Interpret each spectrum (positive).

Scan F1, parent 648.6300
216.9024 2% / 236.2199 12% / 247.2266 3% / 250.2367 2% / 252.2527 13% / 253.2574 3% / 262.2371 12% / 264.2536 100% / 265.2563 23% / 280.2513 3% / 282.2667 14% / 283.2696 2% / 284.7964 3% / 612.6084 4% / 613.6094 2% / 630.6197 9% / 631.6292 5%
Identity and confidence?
Tentative composition C42H82NO3+. Some main peaks are unassigned, so the spectrum may be mixed. It comes off at 8.9 min.

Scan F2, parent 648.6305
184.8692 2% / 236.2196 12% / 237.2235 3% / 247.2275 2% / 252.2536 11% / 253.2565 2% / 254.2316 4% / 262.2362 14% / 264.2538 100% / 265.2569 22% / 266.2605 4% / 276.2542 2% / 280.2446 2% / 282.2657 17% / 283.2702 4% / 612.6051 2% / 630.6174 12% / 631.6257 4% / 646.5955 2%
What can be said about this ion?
Tentative composition C42H82NO3+. Some main peaks are unassigned, so the spectrum may be mixed. It comes off at 8.9 min.

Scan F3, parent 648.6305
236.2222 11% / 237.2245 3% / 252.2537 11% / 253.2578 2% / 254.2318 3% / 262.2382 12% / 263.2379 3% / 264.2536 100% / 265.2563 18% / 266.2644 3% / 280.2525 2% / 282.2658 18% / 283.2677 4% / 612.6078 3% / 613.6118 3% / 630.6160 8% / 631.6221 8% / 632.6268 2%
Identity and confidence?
Tentative composition C42H82NO3+. Some main peaks are unassigned, so the spectrum may be mixed. It comes off at 9.0 min.

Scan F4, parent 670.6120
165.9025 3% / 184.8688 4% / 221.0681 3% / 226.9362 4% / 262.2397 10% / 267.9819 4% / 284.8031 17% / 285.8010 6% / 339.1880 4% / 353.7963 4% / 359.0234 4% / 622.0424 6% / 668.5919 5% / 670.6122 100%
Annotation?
Tentative composition C42H81NNaO3+. Another ion of the same compound would help confirm this. It comes off at 9.0 min.

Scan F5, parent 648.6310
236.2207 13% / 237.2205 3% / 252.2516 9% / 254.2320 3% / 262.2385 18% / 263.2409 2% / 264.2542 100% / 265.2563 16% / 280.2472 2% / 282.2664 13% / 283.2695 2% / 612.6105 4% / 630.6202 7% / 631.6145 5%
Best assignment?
Tentative composition C42H82NO3+. Some main peaks are unassigned, so the spectrum may be mixed. It comes off at 9.0 min.

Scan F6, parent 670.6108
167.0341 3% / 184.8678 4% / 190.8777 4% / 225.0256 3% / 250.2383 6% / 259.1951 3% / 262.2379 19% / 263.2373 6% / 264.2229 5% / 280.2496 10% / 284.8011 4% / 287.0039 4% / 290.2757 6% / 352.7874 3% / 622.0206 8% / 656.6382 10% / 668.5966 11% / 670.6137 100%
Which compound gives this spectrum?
Tentative composition C42H81NNaO3+. Another ion of the same compound would help confirm this. It comes off at 9.0 min.

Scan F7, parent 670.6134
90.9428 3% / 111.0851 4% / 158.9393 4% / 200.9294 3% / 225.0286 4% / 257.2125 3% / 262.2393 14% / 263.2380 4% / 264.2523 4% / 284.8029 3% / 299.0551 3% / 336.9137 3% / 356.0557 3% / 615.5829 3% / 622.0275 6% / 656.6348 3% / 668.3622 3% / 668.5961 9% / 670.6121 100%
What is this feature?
Tentative composition C42H81NNaO3+. Another ion of the same compound would help confirm this. It comes off at 9.1 min.

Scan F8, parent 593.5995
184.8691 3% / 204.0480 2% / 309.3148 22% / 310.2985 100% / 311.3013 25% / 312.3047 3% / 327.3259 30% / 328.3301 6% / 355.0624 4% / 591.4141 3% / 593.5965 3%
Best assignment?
Tentative formulas, best first: C38H77N2O2+ (score 0.41, explains 58%). It comes off at 9.2 min.

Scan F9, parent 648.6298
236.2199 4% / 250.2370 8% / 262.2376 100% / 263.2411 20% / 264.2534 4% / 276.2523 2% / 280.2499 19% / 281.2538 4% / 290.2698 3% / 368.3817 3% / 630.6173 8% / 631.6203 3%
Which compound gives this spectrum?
C42H82NO3+; most likely C42H81NO3 as [M+H]+. No structure assigned. Confidence 0.80. It comes off at 9.2 min.
Annotated peaks: 630.6173: C42H80NO2+ (H2O lost) | 262.2376: C14H32NO3+

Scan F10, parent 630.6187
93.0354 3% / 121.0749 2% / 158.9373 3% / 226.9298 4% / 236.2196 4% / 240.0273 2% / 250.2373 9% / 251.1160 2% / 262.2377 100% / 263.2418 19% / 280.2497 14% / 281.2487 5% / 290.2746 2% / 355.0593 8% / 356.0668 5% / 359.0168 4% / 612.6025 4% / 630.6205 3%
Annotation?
Tentative composition C42H80NO2+. Another ion of the same compound would help confirm this. Some main peaks are unassigned, so the spectrum may be mixed. It comes off at 9.2 min.

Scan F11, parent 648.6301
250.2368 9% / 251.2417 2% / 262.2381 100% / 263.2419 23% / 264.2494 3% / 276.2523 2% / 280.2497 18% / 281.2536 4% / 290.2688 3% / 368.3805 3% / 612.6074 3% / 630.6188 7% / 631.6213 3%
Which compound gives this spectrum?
C42H82NO3+; most likely C42H81NO3 as [M+H]+. No structure assigned. Confidence 0.80. It comes off at 9.2 min.
Annotated peaks: 630.6188: C42H80NO2+ (H2O lost) | 262.2381: C14H32NO3+

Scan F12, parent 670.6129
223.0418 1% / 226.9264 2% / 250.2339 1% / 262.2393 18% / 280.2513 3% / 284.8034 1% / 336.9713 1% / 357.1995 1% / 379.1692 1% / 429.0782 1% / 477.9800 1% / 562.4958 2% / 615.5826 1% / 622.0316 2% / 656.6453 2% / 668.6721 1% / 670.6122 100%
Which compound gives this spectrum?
Probably Cer 42:2;O2, C42H81NO3, as [M+Na]+. Another ion of the same compound would help confirm this. Confidence 0.74. It comes off at 9.2 min.
Annotated peaks: 670.6122: C42H81NNaO3+ (precursor) | 262.2393: C14H32NO3+

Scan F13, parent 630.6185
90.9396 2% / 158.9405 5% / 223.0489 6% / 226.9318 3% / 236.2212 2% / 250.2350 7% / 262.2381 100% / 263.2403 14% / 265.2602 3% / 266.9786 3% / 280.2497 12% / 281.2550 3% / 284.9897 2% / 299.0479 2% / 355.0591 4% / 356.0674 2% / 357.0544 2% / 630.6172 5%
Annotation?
Tentative composition C42H80NO2+. Another ion of the same compound would help confirm this. Some main peaks are unassigned, so the spectrum may be mixed. It comes off at 9.2 min.

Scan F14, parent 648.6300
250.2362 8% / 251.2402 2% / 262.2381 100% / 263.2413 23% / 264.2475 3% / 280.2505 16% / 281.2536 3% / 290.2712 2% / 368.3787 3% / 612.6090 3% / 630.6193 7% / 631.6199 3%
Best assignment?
C42H82NO3+; most likely C42H81NO3 as [M+H]+. No structure assigned. Confidence 0.80. It comes off at 9.3 min.
Annotated peaks: 630.6193: C42H80NO2+ (H2O lost) | 262.2381: C14H32NO3+

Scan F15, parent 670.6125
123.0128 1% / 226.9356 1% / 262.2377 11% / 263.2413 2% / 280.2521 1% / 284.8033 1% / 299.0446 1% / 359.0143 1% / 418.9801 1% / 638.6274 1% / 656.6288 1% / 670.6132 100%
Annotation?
Probably Cer 42:2;O2, C42H81NO3, as [M+Na]+. Another ion of the same compound would help confirm this. Confidence 0.74. It comes off at 9.3 min.
Annotated peaks: 670.6132: C42H81NNaO3+ (precursor) | 262.2377: C14H32NO3+

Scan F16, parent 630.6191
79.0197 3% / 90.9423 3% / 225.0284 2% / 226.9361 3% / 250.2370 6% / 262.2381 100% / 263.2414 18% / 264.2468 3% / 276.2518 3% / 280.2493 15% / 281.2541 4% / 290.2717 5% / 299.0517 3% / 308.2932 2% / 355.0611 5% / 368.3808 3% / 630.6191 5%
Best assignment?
Tentative composition C42H80NO2+. Another ion of the same compound would help confirm this. Some main peaks are unassigned, so the spectrum may be mixed. It comes off at 9.3 min.

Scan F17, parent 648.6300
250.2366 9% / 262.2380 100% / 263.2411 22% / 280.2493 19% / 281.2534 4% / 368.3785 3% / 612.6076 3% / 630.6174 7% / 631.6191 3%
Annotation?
C42H82NO3+; most likely C42H81NO3 as [M+H]+. No structure assigned. Confidence 0.80. It comes off at 9.3 min.
Annotated peaks: 630.6174: C42H80NO2+ (H2O lost) | 262.2380: C14H32NO3+

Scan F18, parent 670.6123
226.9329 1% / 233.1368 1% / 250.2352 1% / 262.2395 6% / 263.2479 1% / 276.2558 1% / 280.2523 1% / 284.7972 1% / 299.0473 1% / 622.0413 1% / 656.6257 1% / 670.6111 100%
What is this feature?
Probably Cer 42:2;O2, C42H81NO3, as [M+Na]+. Another ion of the same compound would help confirm this. Confidence 0.74. It comes off at 9.3 min.
Annotated peaks: 670.6111: C42H81NNaO3+ (precursor) | 276.2558: C15H34NO3+ | 262.2395: C14H32NO3+

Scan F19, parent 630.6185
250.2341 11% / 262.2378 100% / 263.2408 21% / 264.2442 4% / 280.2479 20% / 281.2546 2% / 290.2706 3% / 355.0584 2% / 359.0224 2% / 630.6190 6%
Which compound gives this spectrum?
Tentative composition C42H80NO2+. Another ion of the same compound would help confirm this. Some main peaks are unassigned, so the spectrum may be mixed. It comes off at 9.3 min.

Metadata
MS platform: maXis
Sample: run type: blank; method: C18 reversed phase, ESI, maXis Q-TOF
Data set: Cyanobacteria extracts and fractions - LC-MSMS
Tags: Cyanobacteria
Repository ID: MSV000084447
